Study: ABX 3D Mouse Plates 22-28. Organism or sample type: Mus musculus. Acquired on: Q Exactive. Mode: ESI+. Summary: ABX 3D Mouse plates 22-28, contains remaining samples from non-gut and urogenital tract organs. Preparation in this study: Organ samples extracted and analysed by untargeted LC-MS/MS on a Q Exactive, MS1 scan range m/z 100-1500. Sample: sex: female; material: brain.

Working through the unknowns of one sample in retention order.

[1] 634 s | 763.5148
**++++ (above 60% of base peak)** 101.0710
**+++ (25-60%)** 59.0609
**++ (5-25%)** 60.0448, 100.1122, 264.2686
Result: By mass alone: 101.0710 C4H9N2O+, 100.1122 C6H14N+, 60.0448 C2H6NO+, 59.0609 C2H7N2+.

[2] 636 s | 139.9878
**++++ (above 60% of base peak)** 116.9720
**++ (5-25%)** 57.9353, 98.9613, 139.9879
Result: Reads as inorganic or metal-containing ion. (p = 0.80)

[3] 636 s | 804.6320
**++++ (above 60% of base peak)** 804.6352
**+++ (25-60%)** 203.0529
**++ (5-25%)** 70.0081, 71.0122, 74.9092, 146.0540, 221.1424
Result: A weak lead: HexCer 40:2;O2, C46H87NO8, [M+Na]+. (p = 0.59).
Annotated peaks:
m/z 804.6352 precursor
m/z 203.0529 C6H12NaO6+
m/z 71.0122 C3H3O2+

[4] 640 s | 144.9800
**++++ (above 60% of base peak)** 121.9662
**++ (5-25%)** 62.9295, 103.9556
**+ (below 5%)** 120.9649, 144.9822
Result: Reads as inorganic or metal-containing ion. (p = 0.80)

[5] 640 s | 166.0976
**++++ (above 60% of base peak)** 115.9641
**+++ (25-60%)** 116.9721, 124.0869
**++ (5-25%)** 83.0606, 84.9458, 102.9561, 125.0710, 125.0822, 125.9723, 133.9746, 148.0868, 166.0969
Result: Composition C8H12N3O+; not identified further. A better scan would help confirm this. Some main peaks are unassigned, so the spectrum may be mixed.

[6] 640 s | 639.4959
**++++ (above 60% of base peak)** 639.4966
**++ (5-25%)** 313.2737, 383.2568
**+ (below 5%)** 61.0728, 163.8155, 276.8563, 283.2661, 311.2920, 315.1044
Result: Ion formula probably C39H68NaO5+.
Annotated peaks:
m/z 639.4966 precursor
m/z 383.2568 C23H36NaO3+
m/z 313.2737 C19H37O3+

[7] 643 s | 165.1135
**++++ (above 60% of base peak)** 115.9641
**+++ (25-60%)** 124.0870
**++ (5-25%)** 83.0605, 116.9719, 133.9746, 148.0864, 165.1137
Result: Ion formula probably C8H13N4+. A better scan would help confirm this. Some main peaks are unassigned, so the spectrum may be mixed.

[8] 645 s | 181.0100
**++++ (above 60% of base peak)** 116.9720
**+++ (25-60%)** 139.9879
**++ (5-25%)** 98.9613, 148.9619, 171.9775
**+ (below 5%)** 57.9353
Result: Reads as inorganic or metal-containing ion. (p = 0.80)

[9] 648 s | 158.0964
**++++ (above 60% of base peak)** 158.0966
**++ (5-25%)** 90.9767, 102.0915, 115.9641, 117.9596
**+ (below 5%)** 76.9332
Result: Reads as inorganic or metal-containing ion. (p = 0.80)

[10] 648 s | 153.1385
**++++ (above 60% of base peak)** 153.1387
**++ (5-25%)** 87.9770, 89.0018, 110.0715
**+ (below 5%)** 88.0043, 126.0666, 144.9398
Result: Ion formula probably C9H17N2+. A better scan would help confirm this.

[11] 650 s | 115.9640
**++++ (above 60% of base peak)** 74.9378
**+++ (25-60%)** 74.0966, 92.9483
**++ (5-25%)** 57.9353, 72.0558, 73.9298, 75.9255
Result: Reads as inorganic or metal-containing ion. (p = 0.80)

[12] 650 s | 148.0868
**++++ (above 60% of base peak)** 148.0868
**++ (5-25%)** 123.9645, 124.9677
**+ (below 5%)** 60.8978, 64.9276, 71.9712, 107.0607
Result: Ion formula probably C8H10N3+.

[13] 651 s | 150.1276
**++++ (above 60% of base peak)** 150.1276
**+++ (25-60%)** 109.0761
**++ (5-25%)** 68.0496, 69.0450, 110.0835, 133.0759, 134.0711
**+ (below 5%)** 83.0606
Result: Composition C10H16N+; not identified further.

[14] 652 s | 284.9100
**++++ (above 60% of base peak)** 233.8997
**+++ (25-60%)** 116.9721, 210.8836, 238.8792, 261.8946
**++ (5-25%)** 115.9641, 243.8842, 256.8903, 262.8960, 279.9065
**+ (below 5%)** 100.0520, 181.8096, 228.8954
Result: Reads as inorganic or metal-containing ion. (p = 0.80)

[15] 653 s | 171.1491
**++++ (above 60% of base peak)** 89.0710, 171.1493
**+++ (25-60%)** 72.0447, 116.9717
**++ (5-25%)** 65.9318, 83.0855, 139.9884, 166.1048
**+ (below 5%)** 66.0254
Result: [M+H]+ of C9H18N2O; best candidate, uncertain: 3-Cyclohexyl-1,1-dimethylurea, CN(C)C(=O)NC1CCCCC1. (p = 0.57).
Annotated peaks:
m/z 171.1493 precursor
m/z 89.0710 C3H9N2O+ (C6H10 lost)
m/z 83.0855 C6H11+ (C3H8N2O lost)
m/z 72.0447 C3H6NO+ (C6H13N lost)
Structure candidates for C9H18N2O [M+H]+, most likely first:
0.57 3-Cyclohexyl-1,1-dimethylurea, CN(C)C(=O)NC1CCCCC1
0.43 none of these

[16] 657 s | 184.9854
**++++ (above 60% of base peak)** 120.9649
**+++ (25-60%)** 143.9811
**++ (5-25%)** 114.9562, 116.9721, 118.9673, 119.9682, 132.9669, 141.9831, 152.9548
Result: Reads as inorganic or metal-containing ion. (p = 0.80)

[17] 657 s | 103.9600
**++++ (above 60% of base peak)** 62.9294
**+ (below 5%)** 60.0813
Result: Reads as inorganic or metal-containing ion. (p = 0.65)

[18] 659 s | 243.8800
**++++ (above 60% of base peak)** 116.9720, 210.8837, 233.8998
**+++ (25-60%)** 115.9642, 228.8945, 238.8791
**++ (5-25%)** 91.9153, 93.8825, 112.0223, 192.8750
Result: Reads as inorganic or metal-containing ion. (p = 0.80)

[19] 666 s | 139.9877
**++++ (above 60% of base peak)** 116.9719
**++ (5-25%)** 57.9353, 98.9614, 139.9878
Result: Reads as inorganic or metal-containing ion. (p = 0.80)

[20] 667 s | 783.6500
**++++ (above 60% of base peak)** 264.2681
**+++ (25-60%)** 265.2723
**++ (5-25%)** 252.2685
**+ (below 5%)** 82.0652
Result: A weak lead: HexCer 40:2;O2, C46H87NO8, [M+H]+. The selected precursor is its M+1 isotope peak. (p = 0.55)

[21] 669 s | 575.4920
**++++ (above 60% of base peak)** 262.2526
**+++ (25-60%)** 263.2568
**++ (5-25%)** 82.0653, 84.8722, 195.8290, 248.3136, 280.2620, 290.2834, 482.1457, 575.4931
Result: Ion formula probably C34H68KN2O2+. Another ion of the same compound would help confirm this. (p = 0.67).
Annotated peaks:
m/z 575.4931 precursor
m/z 290.2834 C20H36N+
m/z 262.2526 C18H32N+
m/z 82.0653 C5H8N+

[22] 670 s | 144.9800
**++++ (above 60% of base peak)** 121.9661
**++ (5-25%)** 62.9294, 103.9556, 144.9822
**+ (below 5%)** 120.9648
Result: Reads as inorganic or metal-containing ion. A better scan would help confirm this. (p = 0.78)
